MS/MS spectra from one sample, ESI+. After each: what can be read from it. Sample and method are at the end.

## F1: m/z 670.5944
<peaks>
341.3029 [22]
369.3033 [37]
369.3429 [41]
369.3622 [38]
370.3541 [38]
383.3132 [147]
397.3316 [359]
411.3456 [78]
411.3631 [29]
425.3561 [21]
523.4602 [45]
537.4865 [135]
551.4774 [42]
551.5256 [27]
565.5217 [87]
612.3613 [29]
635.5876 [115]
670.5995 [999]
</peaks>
Best ion formula, uncertain: C40H80NO6+. Class: Glycerolipids. Estimated probability 0.81. RT = 541 s.
Assigned peaks: 369.3033 = C22H41O4+; 397.3316 = C24H45O4+; 411.3456 = C25H47O4+; 537.4865 = C34H65O4+; 565.5217 = C36H69O4+; 670.5995 = precursor

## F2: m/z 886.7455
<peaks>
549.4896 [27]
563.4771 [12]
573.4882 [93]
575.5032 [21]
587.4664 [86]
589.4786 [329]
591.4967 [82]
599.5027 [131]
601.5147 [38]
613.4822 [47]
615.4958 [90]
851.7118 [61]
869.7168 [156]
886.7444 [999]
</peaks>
The ion is C55H100NO7+. Class: Glycerolipids. Estimated probability 0.98. RT = 548 s.
Assigned peaks: 549.4896 = C35H65O4+; 573.4882 = C37H65O4+; 575.5032 = C37H67O4+; 587.4664 = C37H63O5+; 591.4967 = C37H67O5+; 599.5027 = C39H67O4+; 613.4822 = C39H65O5+; 615.4958 = C39H67O5+; 851.7118 = C55H95O6+ loss of H2O + NH3; 886.7444 = precursor

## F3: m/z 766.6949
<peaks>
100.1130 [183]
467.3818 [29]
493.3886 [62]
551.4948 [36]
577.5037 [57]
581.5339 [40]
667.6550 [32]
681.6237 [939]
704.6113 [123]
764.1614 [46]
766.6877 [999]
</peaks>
Best ion formula, uncertain: C47H92NO6+. RT = 555 s.
Assigned peaks: 681.6237 = C46H81O3+ loss of CH11NO3; 766.6877 = precursor

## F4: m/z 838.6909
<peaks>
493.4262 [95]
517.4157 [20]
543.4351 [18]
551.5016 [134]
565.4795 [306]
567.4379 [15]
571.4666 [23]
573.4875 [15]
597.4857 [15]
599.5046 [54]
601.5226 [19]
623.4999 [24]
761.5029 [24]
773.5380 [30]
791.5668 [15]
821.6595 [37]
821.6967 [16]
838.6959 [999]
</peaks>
The ion is C53H92NO6+. This scan alone may not settle the call. RT = 573 s

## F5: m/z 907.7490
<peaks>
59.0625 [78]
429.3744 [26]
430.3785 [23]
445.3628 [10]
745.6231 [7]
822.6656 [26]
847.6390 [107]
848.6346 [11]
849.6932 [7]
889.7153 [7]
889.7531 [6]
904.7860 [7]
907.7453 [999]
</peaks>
Best ion formula, uncertain: C57H99N2O6+. Another ion of the same compound would help confirm this. RT = 589 s

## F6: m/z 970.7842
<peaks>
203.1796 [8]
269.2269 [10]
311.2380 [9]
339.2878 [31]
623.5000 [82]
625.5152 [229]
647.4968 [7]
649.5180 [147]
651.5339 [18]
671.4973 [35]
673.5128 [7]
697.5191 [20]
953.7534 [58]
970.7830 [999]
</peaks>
The ion is C63H104NO6+. RT = 609 s

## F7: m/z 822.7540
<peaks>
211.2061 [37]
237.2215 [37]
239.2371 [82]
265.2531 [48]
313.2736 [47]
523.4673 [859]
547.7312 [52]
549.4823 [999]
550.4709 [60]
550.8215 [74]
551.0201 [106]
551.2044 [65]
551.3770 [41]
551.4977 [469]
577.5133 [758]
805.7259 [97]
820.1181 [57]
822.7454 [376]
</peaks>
Best ion formula, uncertain: C51H100NO6+. The call may need more than this one scan. RT = 620 s

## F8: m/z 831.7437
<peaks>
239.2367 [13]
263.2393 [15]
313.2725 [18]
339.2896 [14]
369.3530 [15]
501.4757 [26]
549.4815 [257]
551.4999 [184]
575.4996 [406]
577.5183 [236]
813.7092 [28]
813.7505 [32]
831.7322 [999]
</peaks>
Best ion formula, uncertain: C53H99O6+. Another ion of the same compound would help confirm this. RT = 625 s

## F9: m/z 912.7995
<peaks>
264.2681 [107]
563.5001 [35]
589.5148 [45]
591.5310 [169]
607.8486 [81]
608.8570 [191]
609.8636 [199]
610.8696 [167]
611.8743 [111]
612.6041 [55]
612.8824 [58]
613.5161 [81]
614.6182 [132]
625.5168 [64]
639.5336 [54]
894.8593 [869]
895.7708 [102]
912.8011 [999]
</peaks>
Best ion formula, uncertain: C58H106NO6+. This scan alone may not settle the call. RT = 629 s

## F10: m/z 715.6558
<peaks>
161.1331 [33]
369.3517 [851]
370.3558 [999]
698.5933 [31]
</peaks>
Formula candidates: C42H87N2O6+ (93% of fragment height). RT = 633 s

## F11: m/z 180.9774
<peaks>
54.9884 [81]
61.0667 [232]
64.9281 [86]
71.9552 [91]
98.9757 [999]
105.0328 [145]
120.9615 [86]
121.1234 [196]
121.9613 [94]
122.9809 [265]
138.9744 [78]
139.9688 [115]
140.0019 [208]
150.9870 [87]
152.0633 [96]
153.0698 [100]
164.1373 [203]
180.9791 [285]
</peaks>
Reads as inorganic or metal-containing ion. Estimated probability 0.80. RT = 664 s

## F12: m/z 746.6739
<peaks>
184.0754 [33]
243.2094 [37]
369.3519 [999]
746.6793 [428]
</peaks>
Likely the lipid CE 24:4 (C51H84O2, [M+NH4]+). Estimated probability 0.74. RT = 672 s.
Assigned peaks: 369.3519 = C27H45+; 746.6793 = precursor

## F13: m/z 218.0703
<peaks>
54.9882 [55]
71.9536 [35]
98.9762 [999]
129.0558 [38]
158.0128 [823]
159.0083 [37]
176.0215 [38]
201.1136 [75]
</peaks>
Likely calcium adduct ion: CaC7H16NO4+. Estimated probability 0.62. RT = 674 s

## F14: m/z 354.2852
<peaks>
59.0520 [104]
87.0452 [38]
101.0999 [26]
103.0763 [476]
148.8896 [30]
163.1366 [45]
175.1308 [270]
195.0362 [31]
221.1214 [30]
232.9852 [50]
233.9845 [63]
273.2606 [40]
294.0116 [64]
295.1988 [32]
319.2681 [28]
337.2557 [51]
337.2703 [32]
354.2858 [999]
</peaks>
Small ions: 103.0763 C5H11O2+, 87.0452 C4H7O2+. RT = 752 s

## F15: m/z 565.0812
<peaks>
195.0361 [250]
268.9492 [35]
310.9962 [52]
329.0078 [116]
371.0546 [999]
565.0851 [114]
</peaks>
Formula candidates: C27H22N2O8PS+ (100% of fragment height). RT = 754 s

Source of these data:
Organism or sample type: Homo sapiens
This injection: time: about 3 weeks, before tenth ECT; treatment: electroconvulsive therapy; method: QTOF positive mode; material: blood plasma; clinical group: treatment-resistant depression
Title: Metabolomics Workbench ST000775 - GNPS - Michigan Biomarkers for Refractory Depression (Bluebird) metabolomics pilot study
